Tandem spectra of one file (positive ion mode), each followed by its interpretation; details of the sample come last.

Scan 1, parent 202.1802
95.0860; 2 (C7H11+ (loss of C4H13NO2)) | 107.0480; 1 | 112.9403; 2 | 119.0869; 2 | 137.9624; 1 | 143.1390; 2 | 156.1749; 3 (C10H22N+ (loss of CH2O2)) | 174.1845; 28 (C10H24NO+ (loss of CO)) | 175.1940; 2 | 183.1690; 1 | 184.1716; 4 | 185.1732; 1 | 202.1798; 100 (C11H24NO2+ precursor).
-> C11H24NO2+; most likely C11H23NO2 as [M+H]+. No structure assigned. A better scan would help confirm this. RT = 4.3 min

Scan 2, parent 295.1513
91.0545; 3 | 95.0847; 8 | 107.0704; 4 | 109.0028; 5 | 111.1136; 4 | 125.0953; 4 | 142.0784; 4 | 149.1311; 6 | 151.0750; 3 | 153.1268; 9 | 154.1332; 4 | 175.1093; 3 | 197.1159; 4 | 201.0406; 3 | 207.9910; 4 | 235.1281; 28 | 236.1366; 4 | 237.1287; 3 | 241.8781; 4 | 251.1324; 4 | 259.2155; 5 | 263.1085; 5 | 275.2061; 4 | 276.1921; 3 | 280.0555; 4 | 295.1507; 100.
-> Composition C14H24NaO5+; not identified further. A better scan would help confirm this. RT = 4.3 min

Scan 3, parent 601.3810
81.0326; 4 (C5H5O+) | 89.0585; 10 | 107.0857; 5 (C8H11+) | 121.1026; 5 | 131.0645; 8 | 133.0864; 14 | 134.0778; 5 | 139.1111; 4 (C9H15O+) | 143.1059; 100 (C8H15O2+) | 144.1088; 7 | 156.1011; 6 | 161.1283; 6 | 174.1917; 6 | 188.1035; 12 | 203.0834; 6 | 205.1167; 5 | 221.1353; 7 | 243.1552; 5 | 249.2004; 6 | 250.2074; 5 | 285.0176; 5 | 299.7021; 5 | 308.1884; 5 | 317.6754; 5 | 374.7370; 7 | 425.8023; 6 | 426.0689; 5 | 427.9812; 5 | 444.7515; 5 | 504.4699; 5 | 513.7531; 5 | 554.7490; 6 | 578.9808; 5 | 586.3154; 5 | 599.8219; 8 | 601.3851; 14 (C28H57O13+ precursor).
-> Tentative composition C28H57O13+. RT = 4.3 min.
Candidates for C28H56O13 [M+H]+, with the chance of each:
  CCC(C)(C)C(=O)OCCOCCOCCOCCOCCOCCOCCOCCOCCOCCOCCO: 0.07
  CCCCCC(=O)OCCOCCOCCOCCOCCOCCOCCOCCOCCOCCOCCO: 0.05
  something else: 0.88

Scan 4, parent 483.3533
97.0635; 9 | 103.0386; 7 (C4H7O3+) | 117.0914; 100 (C6H13O2+) | 118.0965; 14 | 143.0849; 7 (C11H11+) | 147.1125; 8 | 155.0721; 9 | 173.1228; 9 | 175.1315; 63 (C9H19O3+) | 177.1165; 11 | 192.9136; 8 | 195.0610; 8 | 195.1204; 11 | 201.1084; 8 | 223.0481; 7 | 224.1730; 7 | 228.1278; 8 | 233.1675; 14 | 249.1208; 8 | 271.1939; 10 | 290.1668; 10 | 291.2187; 22 | 295.1495; 11 | 295.2286; 9 | 299.1127; 7 | 300.1762; 8 | 319.2248; 8 | 338.8211; 8 | 346.2048; 8 | 349.1783; 7 | 353.1960; 7 | 400.2384; 8 | 437.1765; 8 | 467.2413; 7 | 481.1914; 7 | 483.3544; 19 (C24H51O9+ precursor).
-> [M+H]+ of C24H50O9, probably PPG (8), CC(O)COC(C)COC(C)COC(C)COC(C)COC(C)COC(C)COC(C)CO. Likely class: Organooxygen compounds. RT = 4.4 min.
Candidates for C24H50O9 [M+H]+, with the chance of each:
  PPG (8), CC(O)COC(C)COC(C)COC(C)COC(C)COC(C)COC(C)COC(C)CO: 0.82
  something else: 0.18

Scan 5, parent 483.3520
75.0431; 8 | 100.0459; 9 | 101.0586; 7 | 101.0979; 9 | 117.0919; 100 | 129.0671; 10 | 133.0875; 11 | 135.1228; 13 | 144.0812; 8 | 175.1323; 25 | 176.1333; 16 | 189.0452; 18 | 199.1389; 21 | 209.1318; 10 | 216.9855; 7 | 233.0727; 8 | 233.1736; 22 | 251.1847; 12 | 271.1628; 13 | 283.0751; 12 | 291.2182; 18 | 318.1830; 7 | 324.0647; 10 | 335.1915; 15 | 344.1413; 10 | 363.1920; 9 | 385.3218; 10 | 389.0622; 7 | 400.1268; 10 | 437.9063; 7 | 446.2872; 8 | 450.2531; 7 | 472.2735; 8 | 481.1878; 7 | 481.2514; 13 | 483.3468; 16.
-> Tentative composition C24H51O9+. RT = 4.4 min

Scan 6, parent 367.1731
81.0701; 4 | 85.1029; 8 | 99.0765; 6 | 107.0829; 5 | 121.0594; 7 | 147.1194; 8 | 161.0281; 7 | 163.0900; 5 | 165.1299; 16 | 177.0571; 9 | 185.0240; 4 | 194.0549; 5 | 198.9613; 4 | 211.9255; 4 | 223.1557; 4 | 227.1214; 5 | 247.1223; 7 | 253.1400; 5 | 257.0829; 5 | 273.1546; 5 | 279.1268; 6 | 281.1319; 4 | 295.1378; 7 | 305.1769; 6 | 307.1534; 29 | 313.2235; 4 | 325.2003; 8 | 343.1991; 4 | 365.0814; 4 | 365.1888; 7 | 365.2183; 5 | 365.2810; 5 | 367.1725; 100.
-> Tentative composition C17H28NaO7+. RT = 4.4 min

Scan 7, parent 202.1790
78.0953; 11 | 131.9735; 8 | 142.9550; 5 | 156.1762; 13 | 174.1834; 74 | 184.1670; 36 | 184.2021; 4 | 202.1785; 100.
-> Composition C11H24NO2+; not identified further. A better scan would help confirm this. RT = 4.4 min

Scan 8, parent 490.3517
83.0488; 9 (C5H7O+) | 95.0889; 6 | 103.0775; 5 | 111.0820; 6 | 126.0678; 5 | 131.0827; 5 | 135.0800; 9 (C9H11O+) | 146.0811; 6 (C6H12NO3+) | 147.1177; 5 | 154.1219; 5 (C9H16NO+) | 161.1341; 5 | 171.0846; 5 | 175.1164; 9 | 175.1553; 5 | 179.1273; 6 (C8H19O4+) | 185.0943; 5 | 193.1468; 5 | 239.1392; 5 | 249.1522; 5 | 251.0708; 5 | 251.1661; 5 | 255.2087; 8 (C19H27+) | 255.7930; 8 | 273.2224; 18 (C19H29O+) | 274.2203; 11 | 355.1611; 7 | 383.3216; 11 | 384.3032; 9 (C26H40O2+•) | 412.3193; 8 (C27H42NO2+ (loss of C2H6O3)) | 430.3307; 69 (C27H44NO3+ (loss of C2H4O2)) | 431.3347; 17 | 444.1768; 9 | 472.3413; 8 (C29H46NO4+ (loss of H2O)) | 474.3465; 5 | 488.3368; 5 | 490.3510; 100 (C29H48NO5+ precursor).
-> Tentative composition C29H48NO5+. Likely class: Steroids and steroid derivatives. RT = 4.4 min

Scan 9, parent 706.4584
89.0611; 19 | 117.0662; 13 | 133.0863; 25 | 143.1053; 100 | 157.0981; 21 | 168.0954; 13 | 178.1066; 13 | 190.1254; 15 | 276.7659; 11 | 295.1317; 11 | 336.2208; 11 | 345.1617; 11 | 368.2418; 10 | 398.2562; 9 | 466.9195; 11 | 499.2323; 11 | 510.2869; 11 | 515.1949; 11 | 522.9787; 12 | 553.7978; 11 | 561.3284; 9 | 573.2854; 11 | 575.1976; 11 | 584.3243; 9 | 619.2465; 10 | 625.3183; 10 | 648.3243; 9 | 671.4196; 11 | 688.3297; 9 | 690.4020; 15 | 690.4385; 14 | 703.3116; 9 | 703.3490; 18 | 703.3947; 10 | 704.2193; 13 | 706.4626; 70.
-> Mass differences fit H2O + NH3 to 671.4196. RT = 4.4 min

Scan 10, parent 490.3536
80.0546; 4 | 95.0875; 2 | 113.0972; 3 | 122.0660; 2 | 137.0950; 2 (C9H13O+) | 147.1217; 3 | 149.0954; 2 (C10H13O+) | 161.1348; 5 | 162.1306; 3 | 196.1395; 3 | 209.2012; 2 | 221.1371; 3 | 255.2093; 3 (C19H27+) | 265.1489; 2 | 273.2189; 7 | 274.2227; 2 | 281.1917; 2 | 299.2486; 2 | 348.1589; 2 | 355.1756; 2 | 363.1120; 2 | 369.2260; 2 | 383.2942; 12 (C26H39O2+ (loss of C3H9NO3)) | 385.9012; 2 | 403.1654; 2 | 412.3218; 13 (C27H42NO2+ (loss of C2H6O3)) | 413.3315; 2 | 430.3325; 37 (C27H44NO3+ (loss of C2H4O2)) | 431.3322; 11 | 432.3460; 4 (C27H46NO3+ (loss of C2H2O2)) | 444.1827; 3 | 449.0105; 2 | 472.3038; 2 | 472.3462; 12 | 488.2099; 2 | 490.3543; 100 (C29H48NO5+ precursor).
-> Tentative composition C29H48NO5+. Likely class: Steroids and steroid derivatives. RT = 4.4 min

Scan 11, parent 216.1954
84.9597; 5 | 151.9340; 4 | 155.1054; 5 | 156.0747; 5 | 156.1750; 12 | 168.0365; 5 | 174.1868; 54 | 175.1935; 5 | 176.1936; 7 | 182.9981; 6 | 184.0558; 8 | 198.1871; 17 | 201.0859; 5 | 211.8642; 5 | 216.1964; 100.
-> Composition C12H26NO2+; not identified further. A better scan would help confirm this. RT = 4.5 min

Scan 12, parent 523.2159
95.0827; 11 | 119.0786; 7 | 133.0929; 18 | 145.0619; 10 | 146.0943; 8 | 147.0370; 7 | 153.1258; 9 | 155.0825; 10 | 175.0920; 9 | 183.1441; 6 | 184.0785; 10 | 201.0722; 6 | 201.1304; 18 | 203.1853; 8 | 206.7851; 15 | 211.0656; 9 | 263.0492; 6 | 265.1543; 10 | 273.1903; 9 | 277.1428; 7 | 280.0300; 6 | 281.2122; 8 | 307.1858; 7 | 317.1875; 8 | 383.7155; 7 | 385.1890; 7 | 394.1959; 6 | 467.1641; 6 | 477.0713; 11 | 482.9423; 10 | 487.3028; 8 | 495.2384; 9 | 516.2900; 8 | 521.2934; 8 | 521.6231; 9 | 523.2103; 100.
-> Tentative composition C24H36NaO11+. A better scan would help confirm this. RT = 4.5 min

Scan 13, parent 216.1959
81.0714; 7 | 132.0625; 4 | 133.9705; 7 | 134.9612; 4 | 141.0978; 5 | 151.1506; 7 | 151.9331; 5 | 154.9456; 4 | 156.1787; 5 | 174.1854; 80 (C10H24NO+ (loss of C2H2O)) | 175.1949; 5 | 193.0183; 6 | 197.0776; 5 | 197.1863; 5 | 198.1782; 9 | 203.0951; 6 | 204.2513; 8 | 216.1944; 100 (C12H26NO2+ precursor).
-> Tentative composition C12H26NO2+. RT = 4.5 min.
Candidates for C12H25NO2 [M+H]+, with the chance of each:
  4-(hexylamino)butyl acetate, CCCCCCNCCCCOC(C)=O: 0.23
  8-(dimethylamino)octyl acetate, CC(=O)OCCCCCCCCN(C)C: 0.15
  9-aminodecyl acetate, CC(=O)OCCCCCCCCC(C)N: 0.03
  something else: 0.59

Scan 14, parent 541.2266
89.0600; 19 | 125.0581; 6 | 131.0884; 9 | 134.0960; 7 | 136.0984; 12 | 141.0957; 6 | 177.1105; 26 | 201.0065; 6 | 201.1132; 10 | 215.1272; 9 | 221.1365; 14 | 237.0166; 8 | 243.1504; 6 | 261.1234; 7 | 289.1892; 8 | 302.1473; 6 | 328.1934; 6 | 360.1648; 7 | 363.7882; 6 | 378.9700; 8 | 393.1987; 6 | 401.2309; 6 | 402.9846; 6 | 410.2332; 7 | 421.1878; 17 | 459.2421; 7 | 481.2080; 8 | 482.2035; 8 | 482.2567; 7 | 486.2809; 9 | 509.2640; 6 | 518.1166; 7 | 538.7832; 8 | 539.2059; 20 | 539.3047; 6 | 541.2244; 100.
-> By mass alone: 134.0960 C9H12N+, 89.0600 C4H9O2+. Possible markers: 89.0600 (polyethylene glycol unit). RT = 4.5 min

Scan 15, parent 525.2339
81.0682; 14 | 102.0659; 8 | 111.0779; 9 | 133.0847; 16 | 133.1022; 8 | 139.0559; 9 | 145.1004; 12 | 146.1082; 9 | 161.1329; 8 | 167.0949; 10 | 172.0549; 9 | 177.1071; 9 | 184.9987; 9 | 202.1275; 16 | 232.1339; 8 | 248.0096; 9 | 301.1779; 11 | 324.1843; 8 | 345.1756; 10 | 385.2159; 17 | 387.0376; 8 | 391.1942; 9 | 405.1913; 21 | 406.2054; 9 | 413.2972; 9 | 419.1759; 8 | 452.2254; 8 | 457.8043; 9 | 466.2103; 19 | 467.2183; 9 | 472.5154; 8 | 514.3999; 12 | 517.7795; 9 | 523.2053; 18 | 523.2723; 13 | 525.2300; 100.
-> Tentative composition C24H38NaO11+. A better scan would help confirm this. RT = 4.5 min

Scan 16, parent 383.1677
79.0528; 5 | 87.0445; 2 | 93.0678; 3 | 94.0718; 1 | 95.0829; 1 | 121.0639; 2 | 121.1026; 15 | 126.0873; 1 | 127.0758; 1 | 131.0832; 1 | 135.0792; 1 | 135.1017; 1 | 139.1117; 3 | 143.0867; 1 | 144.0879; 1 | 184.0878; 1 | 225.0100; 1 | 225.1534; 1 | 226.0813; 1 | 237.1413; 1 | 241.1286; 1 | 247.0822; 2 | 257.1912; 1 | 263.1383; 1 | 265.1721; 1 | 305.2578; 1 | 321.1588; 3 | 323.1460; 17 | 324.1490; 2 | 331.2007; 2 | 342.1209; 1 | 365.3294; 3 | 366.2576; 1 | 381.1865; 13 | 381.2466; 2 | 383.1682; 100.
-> Tentative composition C17H28NaO8+. A better scan would help confirm this. RT = 4.6 min

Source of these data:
Species: Homo sapiens
Acquired on: maXis impact HD
This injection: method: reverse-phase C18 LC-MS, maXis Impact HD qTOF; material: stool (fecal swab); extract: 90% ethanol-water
Data set: American Gut Phase 1 - Metabolomics
MassIVE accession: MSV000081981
